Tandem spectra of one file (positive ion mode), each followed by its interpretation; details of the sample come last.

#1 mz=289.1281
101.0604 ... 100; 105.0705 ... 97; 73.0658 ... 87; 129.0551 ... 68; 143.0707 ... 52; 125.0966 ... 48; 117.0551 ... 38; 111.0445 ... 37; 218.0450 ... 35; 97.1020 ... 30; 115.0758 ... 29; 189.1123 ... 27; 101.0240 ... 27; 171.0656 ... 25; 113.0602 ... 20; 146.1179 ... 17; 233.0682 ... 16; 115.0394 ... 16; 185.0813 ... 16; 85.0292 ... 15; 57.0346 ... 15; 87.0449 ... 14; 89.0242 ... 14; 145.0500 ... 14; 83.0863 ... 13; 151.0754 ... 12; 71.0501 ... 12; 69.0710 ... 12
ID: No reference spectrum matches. No confident formula. Fragments with one fitting formula: 146.1179 C7H16NO2+, 129.0551 C6H9O3+, 125.0966 C8H13O+, 117.0551 C5H9O3+, 115.0758 C6H11O2+, 115.0394 C5H7O3+, 113.0602 C6H9O2+, 111.0445 C6H7O2+, 105.0705 C8H9+, 101.0604 C5H9O2+, 101.0240 C4H5O3+, 97.1020 C7H13+, 89.0242 C3H5O3+, 87.0449 C4H7O2+, 85.0292 C4H5O2+, 83.0863 C6H11+, 73.0658 C4H9O+, 71.0501 C4H7O+. Observed at 356 s.

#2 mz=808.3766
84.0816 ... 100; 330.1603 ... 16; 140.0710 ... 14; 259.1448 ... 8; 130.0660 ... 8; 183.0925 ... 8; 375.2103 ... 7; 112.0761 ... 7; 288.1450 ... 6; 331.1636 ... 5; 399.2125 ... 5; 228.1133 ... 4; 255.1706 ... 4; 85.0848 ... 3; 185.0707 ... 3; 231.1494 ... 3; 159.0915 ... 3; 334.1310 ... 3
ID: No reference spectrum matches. No confident formula. Fragments with one fitting formula: 140.0710 C7H10NO2+, 130.0660 C9H8N+, 112.0761 C6H10NO+, 84.0816 C5H10N+. Possible markers: 84.0816 (lysine or pipecolate immonium). Observed at 356 s.

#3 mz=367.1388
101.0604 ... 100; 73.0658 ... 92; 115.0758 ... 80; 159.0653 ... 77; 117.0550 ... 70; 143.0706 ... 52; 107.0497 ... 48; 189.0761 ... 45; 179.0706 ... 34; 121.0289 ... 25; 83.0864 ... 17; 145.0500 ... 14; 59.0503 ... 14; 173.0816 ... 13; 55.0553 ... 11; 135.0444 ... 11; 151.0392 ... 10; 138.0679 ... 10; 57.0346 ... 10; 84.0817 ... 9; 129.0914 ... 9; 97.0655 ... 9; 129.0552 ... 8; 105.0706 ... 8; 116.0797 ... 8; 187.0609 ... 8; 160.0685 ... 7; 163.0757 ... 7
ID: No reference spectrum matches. Formula candidates: C18H23O8+ (88% of fragment height). Top candidate: [M+H]+ of C18H22O8. Assuming C18H23O8+: fragment formulas: 189.0761 C8H13O5+, 187.0609 C8H11O5+, 179.0706 C10H11O3+, 173.0816 C8H13O4+, 163.0757 C10H11O2+, 159.0653 C7H11O4+, 151.0392 C8H7O3+, 145.0500 C6H9O4+, 135.0444 C8H7O2+, 129.0914 C7H13O2+, 129.0552 C6H9O3+, 121.0289 C7H5O2+, 117.0550 C5H9O3+, 115.0758 C6H11O2+, 107.0497 C7H7O+, 105.0706 C8H9+, 101.0604 C5H9O2+, 97.0655 C6H9O+, 83.0864 C6H11+, 73.0658 C4H9O+, 59.0503 C3H7O+, 57.0346 C3H5O+, 55.0553 C4H7+. Observed at 357 s.

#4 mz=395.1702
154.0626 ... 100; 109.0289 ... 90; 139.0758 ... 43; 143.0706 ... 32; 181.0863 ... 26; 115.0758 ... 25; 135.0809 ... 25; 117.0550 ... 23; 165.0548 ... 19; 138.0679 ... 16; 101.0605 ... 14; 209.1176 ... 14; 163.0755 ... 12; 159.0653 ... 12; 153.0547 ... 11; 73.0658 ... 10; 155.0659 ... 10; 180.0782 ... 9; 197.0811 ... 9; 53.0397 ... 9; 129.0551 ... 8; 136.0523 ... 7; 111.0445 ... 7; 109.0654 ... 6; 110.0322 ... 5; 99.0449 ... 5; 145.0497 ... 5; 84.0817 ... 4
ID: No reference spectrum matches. Formula candidates: C20H27O8+ (93% of fragment height); C21H23N4O4+ (93% of fragment height). Top candidate: [M+H]+ of C20H26O8. Assuming C20H27O8+: fragment formulas: 209.1176 C12H17O3+, 197.0811 C10H13O4+, 181.0863 C10H13O3+, 165.0548 C9H9O3+, 163.0755 C10H11O2+, 159.0653 C7H11O4+, 153.0547 C8H9O3+, 145.0497 C6H9O4+, 139.0758 C8H11O2+, 135.0809 C9H11O+, 129.0551 C6H9O3+, 117.0550 C5H9O3+, 115.0758 C6H11O2+, 111.0445 C6H7O2+, 109.0654 C7H9O+, 109.0289 C6H5O2+, 101.0605 C5H9O2+, 99.0449 C5H7O2+, 73.0658 C4H9O+, 53.0397 C4H5+. Observed at 358 s.

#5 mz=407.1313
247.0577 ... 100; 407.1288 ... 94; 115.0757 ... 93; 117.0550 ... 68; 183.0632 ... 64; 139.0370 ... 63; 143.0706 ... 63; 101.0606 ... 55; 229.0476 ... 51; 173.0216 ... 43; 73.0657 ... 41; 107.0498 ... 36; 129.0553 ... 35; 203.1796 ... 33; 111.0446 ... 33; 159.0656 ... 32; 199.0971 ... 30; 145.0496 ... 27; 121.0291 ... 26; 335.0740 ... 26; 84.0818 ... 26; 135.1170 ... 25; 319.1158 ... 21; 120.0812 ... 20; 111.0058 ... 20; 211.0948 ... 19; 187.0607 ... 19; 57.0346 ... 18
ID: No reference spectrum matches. No confident formula. Fragments with one fitting formula: 135.1170 C10H15+, 129.0553 C6H9O3+, 120.0812 C8H10N+, 117.0550 C5H9O3+, 115.0757 C6H11O2+, 111.0446 C6H7O2+, 107.0498 C7H7O+, 101.0606 C5H9O2+, 84.0818 C5H10N+, 73.0657 C4H9O+. Possible markers: 120.0812 (phenylalanine immonium), 84.0818 (lysine or pipecolate immonium). Observed at 358 s.

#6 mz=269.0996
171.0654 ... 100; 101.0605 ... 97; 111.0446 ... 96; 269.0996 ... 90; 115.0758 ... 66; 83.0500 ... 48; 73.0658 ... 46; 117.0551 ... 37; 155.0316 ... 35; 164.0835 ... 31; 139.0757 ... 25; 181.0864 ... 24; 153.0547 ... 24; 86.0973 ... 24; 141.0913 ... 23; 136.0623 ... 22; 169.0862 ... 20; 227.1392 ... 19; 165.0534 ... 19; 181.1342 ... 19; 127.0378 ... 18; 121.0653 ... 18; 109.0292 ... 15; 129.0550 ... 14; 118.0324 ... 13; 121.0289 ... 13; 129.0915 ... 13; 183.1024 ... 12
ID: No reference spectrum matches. No confident formula. Fragments with one fitting formula: 141.0913 C8H13O2+, 129.0915 C7H13O2+, 129.0550 C6H9O3+, 117.0551 C5H9O3+, 115.0758 C6H11O2+, 111.0446 C6H7O2+, 101.0605 C5H9O2+, 83.0500 C5H7O+. Observed at 358 s.

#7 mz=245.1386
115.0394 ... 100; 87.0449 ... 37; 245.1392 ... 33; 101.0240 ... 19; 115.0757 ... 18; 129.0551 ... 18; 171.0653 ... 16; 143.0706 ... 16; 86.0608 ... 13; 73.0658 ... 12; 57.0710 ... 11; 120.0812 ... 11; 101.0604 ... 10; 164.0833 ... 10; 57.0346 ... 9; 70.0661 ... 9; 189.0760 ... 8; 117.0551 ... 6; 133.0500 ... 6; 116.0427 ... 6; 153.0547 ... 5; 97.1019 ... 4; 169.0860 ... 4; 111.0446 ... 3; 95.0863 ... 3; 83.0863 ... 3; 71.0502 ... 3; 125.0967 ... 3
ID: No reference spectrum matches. No confident formula. Fragments with one fitting formula: 129.0551 C6H9O3+, 120.0812 C8H10N+, 117.0551 C5H9O3+, 115.0757 C6H11O2+, 115.0394 C5H7O3+, 101.0604 C5H9O2+, 101.0240 C4H5O3+, 87.0449 C4H7O2+, 86.0608 C4H8NO+. Observed at 358 s.

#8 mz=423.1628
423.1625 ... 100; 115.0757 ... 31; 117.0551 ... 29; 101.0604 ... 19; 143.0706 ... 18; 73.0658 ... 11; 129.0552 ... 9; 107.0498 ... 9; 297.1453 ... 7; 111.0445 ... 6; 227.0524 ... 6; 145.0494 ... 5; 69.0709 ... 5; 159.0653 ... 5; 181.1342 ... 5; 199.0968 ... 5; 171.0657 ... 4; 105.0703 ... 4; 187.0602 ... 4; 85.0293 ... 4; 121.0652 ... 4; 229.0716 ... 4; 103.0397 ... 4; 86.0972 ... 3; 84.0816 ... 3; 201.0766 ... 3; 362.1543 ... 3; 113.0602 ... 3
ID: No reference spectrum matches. No confident formula. Fragments with one fitting formula: 129.0552 C6H9O3+, 121.0652 C8H9O+, 117.0551 C5H9O3+, 115.0757 C6H11O2+, 113.0602 C6H9O2+, 111.0445 C6H7O2+, 107.0498 C7H7O+, 105.0703 C8H9+, 103.0397 C4H7O3+, 101.0604 C5H9O2+, 86.0972 C5H12N+, 85.0293 C4H5O2+, 84.0816 C5H10N+. Observed at 359 s.

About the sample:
Sample origin: Fusarium fujikuroi
Acquired on: Q Exactive
Treatment: unconditioned medium control
Material: culture extract
Medium: high-nitrogen ICI medium (60 mM NH4NO3)
Title: Fusarium
Tags: Co-Culture 10% ICI 100% ICI
Accession: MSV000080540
